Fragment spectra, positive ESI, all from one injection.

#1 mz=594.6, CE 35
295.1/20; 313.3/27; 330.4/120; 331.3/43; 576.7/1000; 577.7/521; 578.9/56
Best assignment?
Reads as inorganic or metal-containing ion. This scan alone may not settle the call. Confidence 0.78. Elutes at 6291 s.

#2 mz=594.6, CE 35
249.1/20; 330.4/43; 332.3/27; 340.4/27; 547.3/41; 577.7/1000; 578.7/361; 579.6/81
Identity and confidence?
Reads as inorganic or metal-containing ion. This scan alone may not settle the call. Confidence 0.78. Elutes at 6295 s.

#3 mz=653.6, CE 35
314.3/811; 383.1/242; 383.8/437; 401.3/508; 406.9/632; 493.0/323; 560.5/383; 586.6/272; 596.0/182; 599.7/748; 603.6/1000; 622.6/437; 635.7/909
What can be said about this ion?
Reads as inorganic or metal-containing ion. Confidence 0.65. Elutes at 6295 s.

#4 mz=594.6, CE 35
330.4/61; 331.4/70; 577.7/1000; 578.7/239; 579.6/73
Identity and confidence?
Reads as inorganic or metal-containing ion. Confidence 0.65. Elutes at 6297 s.

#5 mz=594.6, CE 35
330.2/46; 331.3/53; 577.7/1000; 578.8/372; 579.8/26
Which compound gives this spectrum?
Reads as inorganic or metal-containing ion. Confidence 0.65. Elutes at 6298 s.

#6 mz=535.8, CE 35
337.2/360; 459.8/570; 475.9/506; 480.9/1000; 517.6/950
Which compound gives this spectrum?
Reads as inorganic or metal-containing ion. Confidence 0.65. Elutes at 6306 s.

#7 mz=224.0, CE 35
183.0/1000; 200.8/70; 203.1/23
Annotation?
Reads as inorganic or metal-containing ion. Confidence 0.65. Elutes at 6312 s.

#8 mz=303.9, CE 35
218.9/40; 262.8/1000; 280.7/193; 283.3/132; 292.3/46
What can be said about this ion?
Reads as inorganic or metal-containing ion. Confidence 0.65. The spectrum may be mixed. Elutes at 6312 s.

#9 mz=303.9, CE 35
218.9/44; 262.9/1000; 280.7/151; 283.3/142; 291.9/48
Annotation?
Reads as inorganic or metal-containing ion. Confidence 0.65. Elutes at 6314 s.

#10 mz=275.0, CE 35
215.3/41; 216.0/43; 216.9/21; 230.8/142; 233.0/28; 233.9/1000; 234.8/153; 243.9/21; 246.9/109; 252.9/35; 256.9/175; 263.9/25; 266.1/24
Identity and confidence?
Reads as inorganic or metal-containing ion. Confidence 0.65. Elutes at 6314 s.

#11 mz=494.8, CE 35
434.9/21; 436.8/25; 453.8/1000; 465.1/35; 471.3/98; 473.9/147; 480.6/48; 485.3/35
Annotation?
Reads as inorganic or metal-containing ion. Confidence 0.65. Elutes at 6316 s.

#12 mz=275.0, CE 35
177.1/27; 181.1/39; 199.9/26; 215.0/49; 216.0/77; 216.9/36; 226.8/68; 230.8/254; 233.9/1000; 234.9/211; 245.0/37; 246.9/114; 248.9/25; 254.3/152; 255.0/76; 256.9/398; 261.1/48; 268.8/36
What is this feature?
Reads as inorganic or metal-containing ion. Confidence 0.65. Elutes at 6316 s.

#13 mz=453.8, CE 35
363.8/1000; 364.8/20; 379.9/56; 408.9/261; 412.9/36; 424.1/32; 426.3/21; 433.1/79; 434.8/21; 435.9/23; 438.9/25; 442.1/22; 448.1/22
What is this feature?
Reads as inorganic or metal-containing ion. This scan alone may not settle the call. Confidence 0.76. Elutes at 6318 s.

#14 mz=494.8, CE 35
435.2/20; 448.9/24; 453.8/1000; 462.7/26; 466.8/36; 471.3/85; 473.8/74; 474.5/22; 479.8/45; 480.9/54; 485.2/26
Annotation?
Reads as inorganic or metal-containing ion. Confidence 0.65. Elutes at 6319 s.

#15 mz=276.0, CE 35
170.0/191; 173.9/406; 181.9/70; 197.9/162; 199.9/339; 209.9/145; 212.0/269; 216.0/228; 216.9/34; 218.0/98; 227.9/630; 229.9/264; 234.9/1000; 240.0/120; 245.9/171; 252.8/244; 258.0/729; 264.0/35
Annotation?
Reads as inorganic or metal-containing ion. Confidence 0.65. Elutes at 6319 s.

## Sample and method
Listed for the study as a whole: food metagenome, blank sample
Mass spectrometer: LTQ-FT (Thermo Fisher Scientific)
This injection: food: Lactic acid bacteria beverages; organism: food metagenome
Project: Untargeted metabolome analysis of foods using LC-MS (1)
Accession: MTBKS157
